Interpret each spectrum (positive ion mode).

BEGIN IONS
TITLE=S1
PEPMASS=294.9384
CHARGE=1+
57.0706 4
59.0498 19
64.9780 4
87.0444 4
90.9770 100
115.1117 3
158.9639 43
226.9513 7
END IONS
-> Reads as inorganic or metal-containing ion. (p = 0.80). tR 706 s.

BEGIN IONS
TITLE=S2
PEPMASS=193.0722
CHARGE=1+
56.0501 11 C3H6N+ (C5H3N3O2 lost)
59.0610 10
69.9929 100 C2NO2+ (C6H9N3 lost)
81.0451 12 C4H5N2+ (C4H4N2O2 lost)
82.0530 8
83.0608 16 C4H7N2+ (C4H2N2O2 lost)
95.0607 14 C5H7N2+ (C3H2N2O2 lost)
97.0763 8 C5H9N2+ (C3N2O2 lost)
107.0482 10 C5H5N3+•
108.0556 12 C5H6N3+ (C3H3NO2 lost)
109.0761 15 C6H9N2+ (C2N2O2 lost)
110.0715 31 C5H8N3+ (C3HNO2 lost)
111.0916 13
112.0872 13
122.0713 9 C6H8N3+ (C2HNO2 lost)
124.0869 18
125.0821 8
134.0711 12 C7H8N3+ (CHNO2 lost)
136.0867 20
149.0819 19 C7H9N4+ (CO2 lost)
150.1023 18
151.0975 35
152.0815 8
152.1051 8
152.1181 9
160.0740 8
175.0979 14
177.1134 7
END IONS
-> Best ion formula, uncertain: C8H9N4O2+. The call may need more than this one scan. (p = 0.80). tR 709 s.

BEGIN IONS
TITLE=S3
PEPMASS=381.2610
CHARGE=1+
64.9780 1
69.0704 1
89.0601 1
90.9767 2
144.9984 1
171.0625 26 C6H12NaO4+
173.0787 5 C6H14NaO4+
213.0116 1
381.2610 100 precursor
END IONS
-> Best ion formula, uncertain: C20H38NaO5+. (p = 0.67). tR 710 s.

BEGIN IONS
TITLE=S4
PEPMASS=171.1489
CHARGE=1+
55.0549 4 C4H7+ (C5H12N2O lost)
59.0611 2
69.0704 4 C5H9+ (C4H10N2O lost)
72.0449 42 C3H6NO+ (C6H13N lost)
72.0813 2
73.0400 2
74.0479 5
83.0859 11 C6H11+ (C3H8N2O lost)
84.0449 2
85.0400 2
86.0968 4 C5H12N+ (C4H7NO lost)
89.0713 73 C3H9N2O+ (C6H10 lost)
107.0859 2
111.0917 3 C6H11N2+ (C3H8O lost)
113.1075 3 C6H13N2+ (C3H6O lost)
124.0868 2
126.0919 2
126.1026 2
130.0863 2
135.1172 2
153.0908 2
154.1335 4
171.1490 100 precursor
END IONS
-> Likely formula C9H18N2O ([M+H]+, ion C9H19N2O+). (p = 0.87). tR 711 s.
Structure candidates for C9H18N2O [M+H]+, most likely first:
- 27% 3-Cyclohexyl-1,1-dimethylurea, CN(C)C(=O)NC1CCCCC1
- 73% other

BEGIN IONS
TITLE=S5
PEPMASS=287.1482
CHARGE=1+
69.0340 5 C4H5O+
113.0598 100 C6H9O2+ (C8H14O4 lost)
114.0631 3
118.9676 3
235.8952 12
240.8740 4
245.8794 4
258.9116 4
263.8902 10
287.1464 16 precursor
END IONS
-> Tentatively C=C(C)C(=O)OCCOCCOCCOC(=O)C(=C)C (C14H22O6, [M+H]+). A better scan would help confirm this. (p = 0.63). tR 711 s.
Structure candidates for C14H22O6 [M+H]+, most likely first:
- 63% C=C(C)C(=O)OCCOCCOCCOC(=O)C(=C)C
- 37% other

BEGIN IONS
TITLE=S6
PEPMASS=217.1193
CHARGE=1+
60.0563 31
80.9483 9
81.0451 9 C4H5N2+ (C6H8N4 lost)
85.0512 15
95.0606 7 C5H7N2+ (C5H6N4 lost)
107.0607 8 C6H7N2+ (C4H6N4 lost)
109.0762 6 C6H9N2+ (C4H4N4 lost)
110.0714 15 C5H8N3+ (C5H5N3 lost)
111.0794 9
122.0713 8 C6H8N3+ (C4H5N3 lost)
133.0760 18 C8H9N2+ (C2H4N4 lost)
134.0711 24 C7H8N3+ (C3H5N3 lost)
135.0662 14 C6H7N4+ (C4H6N2 lost)
136.0866 9 C7H10N3+ (C3H3N3 lost)
137.0818 6 C6H9N4+ (C4H4N2 lost)
148.0865 8 C8H10N3+ (C2H3N3 lost)
149.0818 13 C7H9N4+ (C3H4N2 lost)
158.0711 30 C9H8N3+ (CH5N3 lost)
161.0817 6 C8H9N4+ (C2H4N2 lost)
163.0973 6 C8H11N4+ (C2H2N2 lost)
173.0814 8
175.0974 62 C9H11N4+ (CH2N2 lost)
176.0927 25 C8H10N5+ (C2H3N lost)
176.1049 7
177.1000 12
190.1086 7 C9H12N5+ (HCN lost)
200.0924 8
217.1203 100 precursor
END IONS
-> Best ion formula, uncertain: C10H13N6+. (p = 0.81). tR 713 s.

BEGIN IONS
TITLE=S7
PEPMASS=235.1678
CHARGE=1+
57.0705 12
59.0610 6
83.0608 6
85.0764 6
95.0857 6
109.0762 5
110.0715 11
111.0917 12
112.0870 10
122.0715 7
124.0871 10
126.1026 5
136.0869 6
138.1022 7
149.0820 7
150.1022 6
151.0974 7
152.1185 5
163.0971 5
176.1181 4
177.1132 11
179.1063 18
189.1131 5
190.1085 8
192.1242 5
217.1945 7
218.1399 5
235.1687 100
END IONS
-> Precursor loses C4H8 to 179.1063. Low-mass fragments fit 152.1185 C8H14N3+, 150.1022 C8H12N3+, 138.1022 C7H12N3+, 136.0869 C7H10N3+, 126.1026 C6H12N3+, 124.0871 C6H10N3+, 122.0715 C6H8N3+, 112.0870 C5H10N3+, 110.0715 C5H8N3+, 95.0857 C7H11+, 85.0764 C4H9N2+, 59.0610 C2H7N2+, 57.0705 C4H9+. tR 713 s.

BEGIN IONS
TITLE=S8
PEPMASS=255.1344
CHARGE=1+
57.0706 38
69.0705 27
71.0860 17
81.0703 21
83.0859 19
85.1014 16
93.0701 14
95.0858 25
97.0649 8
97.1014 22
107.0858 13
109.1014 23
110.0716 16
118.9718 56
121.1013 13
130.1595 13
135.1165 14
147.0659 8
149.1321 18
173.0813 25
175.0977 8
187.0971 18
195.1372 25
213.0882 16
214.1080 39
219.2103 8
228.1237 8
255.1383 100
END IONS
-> Precursor loses HCN to 228.1237, C3H6 to 213.0882. Low-mass fragments fit 149.1321 C11H17+, 135.1165 C10H15+, 121.1013 C9H13+, 109.1014 C8H13+, 107.0858 C8H11+, 97.1014 C7H13+, 97.0649 C6H9O+, 95.0858 C7H11+, 93.0701 C7H9+, 85.1014 C6H13+, 83.0859 C6H11+, 81.0703 C6H9+, 71.0860 C5H11+, 69.0705 C5H9+, 57.0706 C4H9+. tR 714 s.

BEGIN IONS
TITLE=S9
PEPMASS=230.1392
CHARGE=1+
56.0501 4 C3H6N+ (C9H10N4 lost)
58.0658 4 C3H8N+ (C9H8N4 lost)
81.0451 3 C4H5N2+ (C8H11N3 lost)
95.0606 4 C5H7N2+ (C7H9N3 lost)
97.0762 4 C5H9N2+ (C7H7N3 lost)
108.0554 3 C5H6N3+ (C7H10N2 lost)
109.0760 4 C6H9N2+ (C6H7N3 lost)
110.0716 6 C5H8N3+ (C7H8N2 lost)
112.0870 3 C5H10N3+ (C7H6N2 lost)
122.0714 6 C6H8N3+ (C6H8N2 lost)
124.0869 4 C6H10N3+ (C6H6N2 lost)
136.0874 4 C7H10N3+ (C5H6N2 lost)
146.0710 3 C8H8N3+ (C4H8N2 lost)
147.0661 7 C7H7N4+ (C5H9N lost)
148.0863 13 C8H10N3+ (C4H6N2 lost)
149.0816 8 C7H9N4+ (C5H7N lost)
151.0972 4 C7H11N4+ (C5H5N lost)
161.0819 4 C8H9N4+ (C4H7N lost)
163.0972 4 C8H11N4+ (C4H5N lost)
169.9767 3
187.0973 5 C10H11N4+ (C2H5N lost)
188.0921 12
189.1132 13 C10H13N4+ (C2H3N lost)
190.1075 7
191.1162 4
213.1134 4 C12H13N4+ (NH3 lost)
214.1090 4 C11H12N5+ (CH4 lost)
230.1405 100 precursor
END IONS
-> Best ion formula, uncertain: C12H16N5+. The call may need more than this one scan. (p = 0.78). tR 714 s.

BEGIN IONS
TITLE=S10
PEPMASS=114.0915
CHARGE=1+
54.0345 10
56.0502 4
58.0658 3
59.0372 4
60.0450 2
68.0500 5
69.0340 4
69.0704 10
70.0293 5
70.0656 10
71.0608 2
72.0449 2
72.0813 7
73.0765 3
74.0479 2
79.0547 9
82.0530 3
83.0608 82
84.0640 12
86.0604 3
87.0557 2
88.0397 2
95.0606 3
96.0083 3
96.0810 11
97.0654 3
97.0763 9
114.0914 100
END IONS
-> The ion is C6H12NO+. tR 715 s.

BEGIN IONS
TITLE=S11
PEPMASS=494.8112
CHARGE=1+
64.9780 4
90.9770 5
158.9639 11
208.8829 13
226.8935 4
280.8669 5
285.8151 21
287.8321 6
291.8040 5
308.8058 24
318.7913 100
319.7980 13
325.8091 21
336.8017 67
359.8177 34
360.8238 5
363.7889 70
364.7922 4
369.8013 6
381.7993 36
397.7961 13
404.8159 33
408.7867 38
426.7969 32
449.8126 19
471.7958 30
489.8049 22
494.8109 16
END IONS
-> Reads as inorganic or metal-containing ion. (p = 0.80). tR 717 s.

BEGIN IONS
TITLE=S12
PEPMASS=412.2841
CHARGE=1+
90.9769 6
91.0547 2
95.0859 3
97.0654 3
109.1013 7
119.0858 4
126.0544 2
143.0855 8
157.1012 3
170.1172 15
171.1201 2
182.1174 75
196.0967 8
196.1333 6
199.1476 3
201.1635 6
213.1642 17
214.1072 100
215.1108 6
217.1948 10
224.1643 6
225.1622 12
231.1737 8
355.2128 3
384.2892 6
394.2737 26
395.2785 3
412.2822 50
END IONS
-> Precursor loses H2O to 394.2737. Ranked ion formulas (unconfirmed): C19H43NO6P+ (93% of fragment height). If right, neutral C19H42NO6P, [M+H]+. Assuming C19H43NO6P+: assigned ions: 394.2737 C19H41NO5P+, 384.2892 C18H43NO5P+, 231.1737 C16H23O+, 225.1622 C10H26O3P+, 224.1643 C13H22NO2+, 217.1948 C16H25+, 213.1642 C16H21+, 201.1635 C15H21+, 196.1333 C11H18NO2+, 196.0967 C10H14NO3+, 182.1174 C10H16NO2+, 170.1172 C9H16NO2+, 143.0855 C11H11+, 109.1013 C8H13+. tR 717 s.

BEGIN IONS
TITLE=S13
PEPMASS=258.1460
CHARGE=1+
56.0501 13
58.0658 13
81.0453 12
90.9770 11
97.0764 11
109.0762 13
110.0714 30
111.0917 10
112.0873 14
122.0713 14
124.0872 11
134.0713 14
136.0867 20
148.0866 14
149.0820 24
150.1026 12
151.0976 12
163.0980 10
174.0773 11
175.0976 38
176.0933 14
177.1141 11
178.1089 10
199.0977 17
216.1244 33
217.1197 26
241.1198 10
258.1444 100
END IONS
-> Precursor loses NH3 to 241.1198, C6H10O4 to 112.0873. Low-mass fragments fit 150.1026 C8H12N3+, 136.0867 C7H10N3+, 124.0872 C6H10N3+, 122.0713 C6H8N3+, 111.0917 C6H11N2+, 110.0714 C5H8N3+, 109.0762 C6H9N2+, 97.0764 C5H9N2+, 81.0453 C4H5N2+, 58.0658 C3H8N+, 56.0501 C3H6N+. Ranked ion formulas (unconfirmed): C12H16N7+ (100% of fragment height). tR 718 s.

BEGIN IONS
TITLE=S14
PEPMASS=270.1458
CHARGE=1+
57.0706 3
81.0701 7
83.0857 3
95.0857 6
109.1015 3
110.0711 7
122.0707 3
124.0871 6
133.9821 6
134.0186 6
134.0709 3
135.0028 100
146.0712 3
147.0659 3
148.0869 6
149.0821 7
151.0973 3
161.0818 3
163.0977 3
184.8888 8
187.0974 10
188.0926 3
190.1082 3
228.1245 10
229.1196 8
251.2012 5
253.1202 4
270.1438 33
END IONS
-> Low-mass fragments fit 148.0869 C8H10N3+, 124.0871 C6H10N3+, 110.0711 C5H8N3+, 95.0857 C7H11+, 81.0701 C6H9+. tR 720 s.

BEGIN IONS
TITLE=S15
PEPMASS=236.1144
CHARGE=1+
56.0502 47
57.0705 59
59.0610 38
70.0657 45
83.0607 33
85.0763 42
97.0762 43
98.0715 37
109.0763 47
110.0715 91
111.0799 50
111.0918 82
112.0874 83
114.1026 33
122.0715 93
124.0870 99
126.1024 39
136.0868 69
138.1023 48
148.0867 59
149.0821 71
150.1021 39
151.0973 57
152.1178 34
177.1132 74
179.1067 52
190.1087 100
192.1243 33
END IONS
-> Precursor loses CO2 to 192.1243, CH2O2 to 190.1087. Ranked ion formulas (unconfirmed): C10H14N5O2+ (95% of fragment height). Assuming C10H14N5O2+: main product ions: 192.1243 C9H14N5+, 190.1087 C9H12N5+, 152.1178 C8H14N3+, 151.0973 C7H11N4+, 150.1021 C8H12N3+, 149.0821 C7H9N4+, 148.0867 C8H10N3+, 138.1023 C7H12N3+, 136.0868 C7H10N3+, 126.1024 C6H12N3+, 124.0870 C6H10N3+, 122.0715 C6H8N3+, 112.0874 C5H10N3+, 111.0918 C6H11N2+, 111.0799 C7H11O+, 110.0715 C5H8N3+, 109.0763 C6H9N2+, 98.0715 C4H8N3+, 97.0762 C5H9N2+, 85.0763 C4H9N2+, 83.0607 C4H7N2+, 70.0657 C4H8N+, 59.0610 C2H7N2+, 57.0705 C4H9+, 56.0502 C3H6N+. tR 720 s.

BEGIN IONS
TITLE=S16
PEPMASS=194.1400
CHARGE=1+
56.0502 17 C3H6N+ (C6H10N4 lost)
58.0658 16 C3H8N+ (C6H8N4 lost)
59.0611 24 C2H7N2+ (C7H9N3 lost)
70.0657 24 C4H8N+ (C5H8N4 lost)
83.0608 28 C4H7N2+ (C5H9N3 lost)
85.0764 25 C4H9N2+ (C5H7N3 lost)
89.0601 73
95.0606 17 C5H7N2+ (C4H9N3 lost)
97.0763 20 C5H9N2+ (C4H7N3 lost)
98.0716 15 C4H8N3+ (C5H8N2 lost)
109.0762 28 C6H9N2+ (C3H7N3 lost)
110.0715 69 C5H8N3+ (C4H8N2 lost)
111.0918 59 C6H11N2+ (C3H5N3 lost)
112.0872 47 C5H10N3+ (C4H6N2 lost)
124.0870 26 C6H10N3+ (C3H6N2 lost)
125.0821 17 C5H9N4+ (C4H7N lost)
133.0859 15
135.0438 24
136.0868 96 C7H10N3+ (C2H6N2 lost)
149.0819 27 C7H9N4+ (C2H7N lost)
150.1024 25 C8H12N3+ (CH4N2 lost)
151.0974 52 C7H11N4+ (C2H5N lost)
152.0815 17
152.0927 15 C6H10N5+ (C3H6 lost)
152.1177 30 C8H14N3+ (CH2N2 lost)
153.1133 57 C7H13N4+ (C2H3N lost)
177.1132 52
194.1399 100 precursor
END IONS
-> Best ion formula, uncertain: C9H16N5+. (p = 0.81). tR 720 s.

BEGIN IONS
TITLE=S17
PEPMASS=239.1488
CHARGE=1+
57.0705 2
59.0610 5
62.9824 4
71.0861 4
81.0702 4 C6H9+ (C4H14O6 lost)
85.0766 4
89.0601 100 C4H9O2+ (C6H14O4 lost)
90.9769 4
95.0858 5 C7H11+ (C3H12O6 lost)
109.0761 3
109.1012 2
110.0713 4
111.0917 7
112.0871 5
124.0871 2
130.0862 5
133.0858 35 C6H13O3+ (C4H10O3 lost)
151.0969 5 C6H15O4+ (C4H8O2 lost)
177.1123 5 C8H17O4+ (C2H6O2 lost)
195.1230 5 C8H19O5+ (C2H4O lost)
198.0771 5
212.0925 2
239.1486 6 precursor
END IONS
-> Likely pentaethylene glycol, OCCOCCOCCOCCOCCO or a close isomer (C10H22O6, [M+H]+). Class: Organooxygen compounds. (p = 0.80). tR 721 s.
Structure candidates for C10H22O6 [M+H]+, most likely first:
- 43% pentaethylene glycol, OCCOCCOCCOCCOCCO
- 57% other

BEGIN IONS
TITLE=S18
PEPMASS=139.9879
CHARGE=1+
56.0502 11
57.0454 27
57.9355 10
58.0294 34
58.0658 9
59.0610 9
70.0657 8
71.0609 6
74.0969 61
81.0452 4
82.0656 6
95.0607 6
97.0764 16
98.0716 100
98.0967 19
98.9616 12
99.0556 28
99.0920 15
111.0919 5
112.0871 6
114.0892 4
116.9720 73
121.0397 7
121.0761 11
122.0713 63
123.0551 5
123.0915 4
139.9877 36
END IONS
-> Reads as inorganic or metal-containing ion. A better scan would help confirm this. (p = 0.78). tR 723 s.

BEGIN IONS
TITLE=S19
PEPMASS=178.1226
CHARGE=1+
56.0138 3 C2H2NO+ (C9H14 lost)
56.0502 1
58.0658 20 C3H8N+ (C8H8O lost)
59.0736 2
88.0219 1
91.0545 8 C7H7+ (C4H9NO lost)
95.0607 4
96.0558 2
97.0399 3
97.0763 2
102.9485 1
109.0762 2
110.0715 3
119.0492 43 C8H7O+ (C3H9N lost)
120.0525 2
136.0868 8
137.0820 15
137.1063 2
137.9637 1
138.1022 2
150.1021 1
151.0974 1
155.9744 6
160.0753 1
161.0819 2
161.1073 1
162.1022 1
178.1220 100 precursor
END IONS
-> Likely formula C11H16NO ([M]+, ion C11H16NO+). (p = 0.84). tR 723 s.
Structure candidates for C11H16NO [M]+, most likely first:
- 17% trimethyl(phenacyl)azanium, C[N+](C)(C)CC(=O)c1ccccc1
- 4% (3-formylphenyl)methyl-trimethylazanium, C[N+](C)(C)Cc1cccc(C=O)c1
- 3% (2-formylphenyl)methyl-trimethylazanium, C[N+](C)(C)Cc1ccccc1C=O
- 76% other

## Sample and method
Instrument: Q Exactive
Study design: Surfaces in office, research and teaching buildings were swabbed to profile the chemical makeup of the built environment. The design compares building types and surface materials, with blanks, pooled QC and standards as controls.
Method: C18 positive ESI Q Exactive Plus
Run type: standard
Study: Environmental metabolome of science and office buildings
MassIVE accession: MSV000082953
